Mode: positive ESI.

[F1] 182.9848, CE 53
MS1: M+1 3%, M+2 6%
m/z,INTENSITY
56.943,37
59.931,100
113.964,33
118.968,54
Reads as inorganic or metal-containing ion. Confidence 0.80. Eluted at 20.8 min.

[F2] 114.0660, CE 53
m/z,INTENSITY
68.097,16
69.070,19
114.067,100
Tentative composition C4H8N3O+. This scan alone may not settle the call. The spectrum may be mixed. Eluted at 20.8 min.

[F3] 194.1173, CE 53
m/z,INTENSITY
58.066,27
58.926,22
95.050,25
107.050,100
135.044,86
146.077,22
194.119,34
Mass differences fit C3H9N to 135.044. Eluted at 20.8 min.

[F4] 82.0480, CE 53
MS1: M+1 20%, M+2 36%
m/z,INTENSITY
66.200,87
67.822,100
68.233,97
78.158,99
Ion formula C4H5N2+; adduct and structure open. What was isolated is the M+1 isotope of that ion. Eluted at 20.8 min.

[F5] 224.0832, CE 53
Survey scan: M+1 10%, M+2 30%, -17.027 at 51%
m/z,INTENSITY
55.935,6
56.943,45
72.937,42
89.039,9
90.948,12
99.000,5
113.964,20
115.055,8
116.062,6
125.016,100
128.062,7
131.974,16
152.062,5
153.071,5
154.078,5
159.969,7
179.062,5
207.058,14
Ion formula C12H15ClNO+; adduct and structure open. Much of the strong signal is not assigned to this ion. Eluted at 20.9 min.

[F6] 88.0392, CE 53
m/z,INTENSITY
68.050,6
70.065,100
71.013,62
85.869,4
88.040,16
Ion formula C3H6NO2+; adduct and structure open. The spectrum may be mixed. Eluted at 20.9 min.

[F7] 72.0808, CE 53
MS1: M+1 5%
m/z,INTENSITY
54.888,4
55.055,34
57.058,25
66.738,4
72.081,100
C4H10N+; most likely C4H9N as [M+H]+. No structure assigned. This scan alone may not settle the call. Confidence 0.82. Eluted at 20.9 min.
Possible structures for C4H9N [M+H]+ (probability): Pyrrolidine, C1CCNC1, p=0.33 | N-methylprop-2-en-1-amine, C=CCNC, p=0.03 | something else, p=0.64
Assigned peaks: 55.055: C4H7+ (NH3 lost) | 72.081: C4H10N+ (precursor)

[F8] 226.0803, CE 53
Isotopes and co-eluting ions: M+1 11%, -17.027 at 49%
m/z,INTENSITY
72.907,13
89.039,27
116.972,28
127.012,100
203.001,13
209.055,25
Ion formula C12H15ClNO+; adduct and structure open. What was isolated is the M+2 isotope of that ion. Eluted at 20.9 min.

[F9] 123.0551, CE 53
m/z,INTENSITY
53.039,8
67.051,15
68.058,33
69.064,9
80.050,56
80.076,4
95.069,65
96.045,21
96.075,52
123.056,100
Ion formula C6H7N2O+; adduct and structure open. The spectrum may be mixed. Eluted at 20.9 min.

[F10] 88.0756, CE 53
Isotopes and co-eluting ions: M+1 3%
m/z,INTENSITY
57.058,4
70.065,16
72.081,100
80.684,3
C4H10NO+; most likely C4H9NO as [M+H]+. No structure assigned. Eluted at 20.9 min.

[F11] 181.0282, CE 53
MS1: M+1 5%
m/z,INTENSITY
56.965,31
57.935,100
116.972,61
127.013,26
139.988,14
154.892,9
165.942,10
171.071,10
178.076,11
Reads as inorganic or metal-containing ion. Confidence 0.80. Eluted at 20.9 min.

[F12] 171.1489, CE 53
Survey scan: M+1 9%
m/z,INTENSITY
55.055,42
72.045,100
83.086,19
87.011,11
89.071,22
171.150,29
[M+H]+ of C9H18N2O; best candidate, uncertain: 3-Cyclohexyl-1,1-dimethylurea, CN(C)C(=O)NC1CCCCC1. Confidence 0.52. Eluted at 20.9 min.
Possible structures for C9H18N2O [M+H]+ (probability): 3-Cyclohexyl-1,1-dimethylurea, CN(C)C(=O)NC1CCCCC1, p=0.52 | something else, p=0.48
Assigned peaks: 55.055: C4H7+ (C5H12N2O lost) | 72.045: C3H6NO+ (C6H13N lost) | 83.086: C6H11+ (C3H8N2O lost) | 89.071: C3H9N2O+ (C6H10 lost) | 171.150: C9H19N2O+ (precursor)

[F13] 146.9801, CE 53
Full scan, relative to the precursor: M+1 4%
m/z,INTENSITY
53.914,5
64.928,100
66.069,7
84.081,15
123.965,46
Reads as inorganic or metal-containing ion. Confidence 0.80. Eluted at 20.9 min.

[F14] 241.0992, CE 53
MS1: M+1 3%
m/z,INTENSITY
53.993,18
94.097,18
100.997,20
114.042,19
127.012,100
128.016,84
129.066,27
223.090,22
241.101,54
Mass differences fit H2O to 223.090. Eluted at 20.9 min.

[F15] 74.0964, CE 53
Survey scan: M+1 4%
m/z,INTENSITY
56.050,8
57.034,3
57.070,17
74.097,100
Ion formula C4H12N+; adduct and structure open. Confidence 1.00. Eluted at 21.0 min.
Assigned peaks: 57.070: C4H9+ (NH3 lost) | 74.097: C4H12N+ (precursor)

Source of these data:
Organism: Rattus norvegicus
Acquired on: Thermo Q Exactive Orbitrap
This injection: time: 3 weeks treatment; dose: 15 mg/kg/day; health: chronic social isolation (depression model); treatment: fluoxetine; material: serum; group: Chronic social isolation
Study: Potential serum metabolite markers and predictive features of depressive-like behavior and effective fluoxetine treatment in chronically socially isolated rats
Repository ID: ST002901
